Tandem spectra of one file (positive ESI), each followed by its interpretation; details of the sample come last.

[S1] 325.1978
[57.070,19] [C4H9+]
[71.086,9] [C5H11+]
[85.101,8] [C6H13+]
[95.085,7] [C7H11+]
[186.222,66]
[269.136,34] [C12H22NaO5+]
[325.198,1000] [C16H30NaO5+ (precursor)]
What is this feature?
Best ion formula, uncertain: C16H30NaO5+. A better scan would help confirm this. RT 283 s.

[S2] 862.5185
[152.995,70] [C3H6O5P+]
[162.979,96] [C4H4O5P+]
[180.990,1000] [C4H6O6P+]
[237.052,172] [C8H14O6P+]
[293.114,91] [C12H22O6P+]
[311.125,63] [C12H24O7P+]
[349.177,58]
[367.188,76]
[423.251,172]
Annotation?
Best ion formula, uncertain: C40H82NO14P2+. Another ion of the same compound would help confirm this. RT 283 s.

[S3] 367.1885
[152.995,221] [C3H6O5P+]
[162.979,209] [C4H4O5P+]
[180.990,1000] [C4H6O6P+]
[181.993,44]
[199.000,42] [C4H8O7P+]
[237.052,95] [C8H14O6P+]
[325.198,487]
[326.202,101]
Annotation?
Best ion formula, uncertain: C16H32O7P+. RT 283 s.

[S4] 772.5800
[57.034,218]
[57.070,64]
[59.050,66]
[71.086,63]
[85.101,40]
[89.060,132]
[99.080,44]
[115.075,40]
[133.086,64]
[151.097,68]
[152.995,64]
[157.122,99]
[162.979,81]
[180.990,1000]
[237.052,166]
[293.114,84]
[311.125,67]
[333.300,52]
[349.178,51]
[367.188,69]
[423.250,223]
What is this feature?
Best ion formula, uncertain: C39H82NO13+. A better scan would help confirm this. Some main peaks are unassigned, so the spectrum may be mixed. RT 283 s.

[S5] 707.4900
[57.070,119] [C4H9+]
[71.086,203] [C5H11+]
[73.029,705] [C3H5O2+]
[74.032,38]
[85.101,113] [C6H13+]
[87.044,88] [C4H7O2+]
[89.060,271] [C4H9O2+]
[90.063,31]
[121.065,65] [C8H9O+]
[133.086,140] [C6H13O3+]
[147.081,42] [C10H11O+]
[165.091,43] [C10H13O2+]
[177.112,33] [C8H17O4+]
[184.073,177] [C9H12O4+•]
[205.107,39] [C9H17O5+]
[247.205,101] [C17H27O+]
[291.231,85]
[707.492,1000] [C35H72NaO12+ (precursor)]
What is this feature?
Best ion formula, uncertain: C35H72NaO12+. Another ion of the same compound would help confirm this. RT 284 s.

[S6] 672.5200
[57.070,425] [C4H9+]
[69.070,47] [C5H9+]
[71.086,491] [C5H11+]
[73.065,84] [C4H9O+]
[83.086,47] [C6H11+]
[85.101,338] [C6H13+]
[87.044,152] [C4H7O2+]
[89.060,1000] [C4H9O2+]
[99.117,45] [C7H15+]
[103.039,283] [C4H7O3+]
[117.091,87] [C6H13O2+]
[131.070,51] [C6H11O3+]
[133.086,572] [C6H13O3+]
[177.112,167] [C8H17O4+]
Annotation?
Likely formula C34H70O11 ([M+NH4]+, ion C34H74NO11+). A better scan would help confirm this. RT 284 s.
Structure candidates for C34H70O11 [M+NH4]+, most likely first: CCCCOC(C)COC(C)COC(C)COC(C)COC(C)COC(C)COC(C)COC(C)COC(C)COC(C)CO (0.15); CCCCOCC(C)OCC(C)OCC(C)OCC(C)OCC(C)OCC(C)OCC(C)OCC(C)OCC(C)OCC(C)O (in silico) (0.13); something else (0.72)

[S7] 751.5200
[57.070,237] [C4H9+]
[67.055,74] [C5H7+]
[69.070,65] [C5H9+]
[71.086,399] [C5H11+]
[73.029,1000] [C3H5O2+]
[81.070,86] [C6H9+]
[85.101,233] [C6H13+]
[87.044,281] [C4H7O2+]
[89.060,662] [C4H9O2+]
[90.063,53]
[93.070,59] [C7H9+]
[95.086,64] [C7H11+]
[107.086,51] [C8H11+]
[109.101,57] [C8H13+]
[119.086,57] [C9H11+]
[121.065,85] [C8H9O+]
[133.086,330] [C6H13O3+]
[145.101,66] [C11H13+]
[147.081,62] [C10H11O+]
[149.096,73] [C10H13O+]
[163.112,55] [C11H15O+]
[165.091,87] [C10H13O2+]
[184.073,76]
[187.148,83] [C14H19+]
[247.206,86] [C17H27O+]
[291.231,131]
[447.349,69]
[751.519,653] [C37H76NaO13+ (precursor)]
Identity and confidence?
Best ion formula, uncertain: C37H76NaO13+. Another ion of the same compound would help confirm this. RT 284 s.

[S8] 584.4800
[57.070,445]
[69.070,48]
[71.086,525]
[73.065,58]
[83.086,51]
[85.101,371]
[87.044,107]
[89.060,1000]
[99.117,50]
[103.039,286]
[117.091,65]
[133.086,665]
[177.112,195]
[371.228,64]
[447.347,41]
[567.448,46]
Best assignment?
Fragments with one fitting formula: 103.039 C4H7O3+, 89.060 C4H9O2+, 87.044 C4H7O2+, 85.101 C6H13+, 83.086 C6H11+, 71.086 C5H11+, 57.070 C4H9+. Often a marker: 89.060 (polyethylene glycol unit); isomers are possible. RT 285 s.

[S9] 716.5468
[57.070,397] [C4H9+]
[69.070,47] [C5H9+]
[71.086,448] [C5H11+]
[73.065,72] [C4H9O+]
[83.086,54] [C6H11+]
[85.101,292] [C6H13+]
[87.044,155] [C4H7O2+]
[89.060,1000] [C4H9O2+]
[97.101,42] [C7H13+]
[99.117,41] [C7H15+]
[103.039,139] [C4H7O3+]
[117.091,99] [C6H13O2+]
[131.070,41] [C6H11O3+]
[133.086,641] [C6H13O3+]
[177.112,173] [C8H17O4+]
[184.073,45]
[447.346,44]
What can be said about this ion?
Best ion formula, uncertain: C36H78NO12+. A better scan would help confirm this. RT 285 s.

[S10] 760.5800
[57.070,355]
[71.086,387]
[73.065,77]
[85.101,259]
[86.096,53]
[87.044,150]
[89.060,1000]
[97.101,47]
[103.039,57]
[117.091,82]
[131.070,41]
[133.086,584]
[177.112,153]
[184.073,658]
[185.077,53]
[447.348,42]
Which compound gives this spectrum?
Fragments with one fitting formula: 103.039 C4H7O3+, 89.060 C4H9O2+, 87.044 C4H7O2+, 86.096 C5H12N+, 85.101 C6H13+, 71.086 C5H11+, 57.070 C4H9+. Often a marker: 89.060 (polyethylene glycol unit); isomers are possible. RT 286 s.

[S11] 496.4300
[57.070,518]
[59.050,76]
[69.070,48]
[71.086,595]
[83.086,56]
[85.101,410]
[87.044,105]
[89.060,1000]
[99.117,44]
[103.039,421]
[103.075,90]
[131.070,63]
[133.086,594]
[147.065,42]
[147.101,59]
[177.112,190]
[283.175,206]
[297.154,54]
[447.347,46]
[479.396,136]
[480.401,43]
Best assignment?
Fragments with one fitting formula: 103.039 C4H7O3+, 89.060 C4H9O2+, 87.044 C4H7O2+, 85.101 C6H13+, 83.086 C6H11+, 71.086 C5H11+, 59.050 C3H7O+, 57.070 C4H9+. Often a marker: 89.060 (polyethylene glycol unit); isomers are possible. RT 287 s.

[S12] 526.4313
[57.070,271] [C4H9+]
[71.086,285] [C5H11+]
[73.065,46] [C4H9O+]
[85.101,198] [C6H13+]
[89.060,1000]
[133.086,565]
[177.112,148]
[327.201,122] [C14H31O8+]
[509.405,60] [C27H57O8+]
What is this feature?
[M+NH4]+ of C27H56O8; a weak lead is CCCCCCCCCCCCCOCCOCCOCCOCCOCCOCCOCCO or something close to it. Likely class: Organooxygen compounds. RT 287 s.
Structure candidates for C27H56O8 [M+NH4]+, most likely first: CCCCCCCCCCCCCOCCOCCOCCOCCOCCOCCOCCO (0.69); CC(C)CCCCCCCCCCOCCOCCOCCOCCOCCOCCOCCO (0.04); something else (0.27)

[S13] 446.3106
[125.060,89] [C7H9O2+]
[151.075,42] [C9H11O2+]
[179.070,607] [C10H11O3+]
[180.074,58]
[197.081,75] [C10H13O4+]
[207.065,1000] [C11H11O4+]
[208.069,108]
[225.076,271] [C11H13O5+]
[281.138,368]
[282.141,60]
[355.212,77]
Which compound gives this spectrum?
Likely formula C23H40O7 ([M+NH4]+, ion C23H44NO7+). RT 288 s.

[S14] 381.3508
[57.070,219] [C4H9+]
[67.055,102] [C5H7+]
[69.070,467] [C5H9+]
[71.086,188] [C5H11+]
[81.070,324] [C6H9+]
[83.086,151] [C6H11+]
[85.101,85] [C6H13+]
[87.044,100]
[89.060,212]
[93.070,91] [C7H9+]
[95.086,212] [C7H11+]
[97.065,211]
[97.101,117] [C7H13+]
[98.984,861]
[105.070,103] [C8H9+]
[107.086,110] [C8H11+]
[109.101,178] [C8H13+]
[115.075,1000]
[121.101,109] [C9H13+]
[133.101,185] [C10H13+]
[145.102,247] [C11H13+]
[147.117,148] [C11H15+]
[159.117,188] [C12H15+]
[167.047,140]
[184.074,101]
[213.052,88]
[269.115,253]
[381.348,334] [C28H45+ (precursor)]
Identity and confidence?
Likely formula C28H48O2 ([M+H-2H2O]+, ion C28H45+). Likely class: Steroids and steroid derivatives. A better scan would help confirm this. RT 291 s.

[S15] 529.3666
[57.070,165] [C4H9+]
[71.086,168] [C5H11+]
[72.089,31]
[73.029,132] [C3H5O2+]
[81.070,39] [C6H9+]
[85.101,113] [C6H13+]
[87.044,30] [C4H7O2+]
[89.060,590]
[90.063,112]
[91.064,33]
[95.085,40] [C7H11+]
[97.101,28] [C7H13+]
[109.101,31] [C8H13+]
[121.065,102] [C8H9O+]
[121.101,37] [C9H13+]
[133.086,339]
[134.089,93]
[135.091,38]
[165.091,84] [C10H13O2+]
[177.112,79]
[178.115,29]
[189.164,30] [C14H21+]
[191.179,94] [C14H23+]
[209.117,59] [C12H17O3+]
[291.232,49] [C17H32NaO2+]
[329.207,29]
[359.207,87] [C16H32NaO7+]
[529.371,1000] [C27H54NaO8+ (precursor)]
Annotation?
Best ion formula, uncertain: C27H54NaO8+. Another ion of the same compound would help confirm this. RT 291 s.

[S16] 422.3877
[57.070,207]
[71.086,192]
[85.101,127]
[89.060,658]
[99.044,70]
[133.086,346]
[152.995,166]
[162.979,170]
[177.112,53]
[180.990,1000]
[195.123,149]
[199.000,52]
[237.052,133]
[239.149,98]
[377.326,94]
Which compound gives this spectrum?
Fragments with one fitting formula: 89.060 C4H9O2+, 85.101 C6H13+, 71.086 C5H11+, 57.070 C4H9+. Often a marker: 89.060 (polyethylene glycol unit); isomers are possible. RT 292 s.

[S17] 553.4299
[57.034,66] [C3H5O+]
[57.070,304] [C4H9+]
[59.050,583] [C3H7O+]
[69.070,43] [C5H9+]
[71.086,329] [C5H11+]
[73.065,67] [C4H9O+]
[81.031,76]
[81.070,52] [C6H9+]
[85.101,220] [C6H13+]
[87.044,94] [C4H7O2+]
[89.060,1000] [C4H9O2+]
[97.101,50] [C7H13+]
[103.039,131] [C4H7O3+]
[117.091,181] [C6H13O2+]
[133.086,525] [C6H13O3+]
[175.133,54] [C9H19O3+]
[177.112,116] [C8H17O4+]
[255.232,234] [C16H31O2+]
[327.203,54] [C14H31O8+]
[447.347,55]
Best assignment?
Likely formula C29H60O9 ([M+H]+, ion C29H61O9+). Likely class: Organooxygen compounds. RT 292 s.
Structure candidates for C29H60O9 [M+H]+, most likely first: CCCCCCCCCCCCCOCCOCCOCCOCCOCCOCCOCCOCCO (0.08); CCCCCCCCCCCCOCC(C)OCCOCCOCCOCCOCCOCCOCCO (0.06); something else (0.86)

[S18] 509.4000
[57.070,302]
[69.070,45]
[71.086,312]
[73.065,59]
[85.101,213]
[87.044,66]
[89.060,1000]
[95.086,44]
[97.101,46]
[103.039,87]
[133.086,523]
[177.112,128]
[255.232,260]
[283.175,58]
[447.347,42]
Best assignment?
Fragments with one fitting formula: 103.039 C4H7O3+, 89.060 C4H9O2+, 87.044 C4H7O2+, 85.101 C6H13+, 71.086 C5H11+, 57.070 C4H9+. Often a marker: 89.060 (polyethylene glycol unit); isomers are possible. RT 292 s.

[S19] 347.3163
[57.070,867] [C4H9+]
[69.070,45] [C5H9+]
[71.086,913] [C5H11+]
[72.089,46]
[85.101,559] [C6H13+]
[87.044,77] [C4H7O2+]
[89.060,1000]
[99.117,44] [C7H15+]
[103.039,49] [C4H7O3+]
[107.070,73] [C4H11O3+]
[131.070,42] [C6H11O3+]
[133.086,163]
[151.096,509] [C6H15O4+]
Identity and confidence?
[M+H]+ of C20H42O4; probably 2-[2-(2-tetradecoxyethoxy)ethoxy]ethanol, CCCCCCCCCCCCCCOCCOCCOCCO or a near isomer. Likely class: Organooxygen compounds. RT 293 s.
Structure candidates for C20H42O4 [M+H]+, most likely first: 2-[2-(2-tetradecoxyethoxy)ethoxy]ethanol, CCCCCCCCCCCCCCOCCOCCOCCO (0.70); something else (0.30)

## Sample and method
Source: Homo sapiens
MS platform: Q Exactive
Time: day 4
Method: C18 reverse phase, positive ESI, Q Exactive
Extract: ethanol-water (9:1)
Material: feces
MassIVE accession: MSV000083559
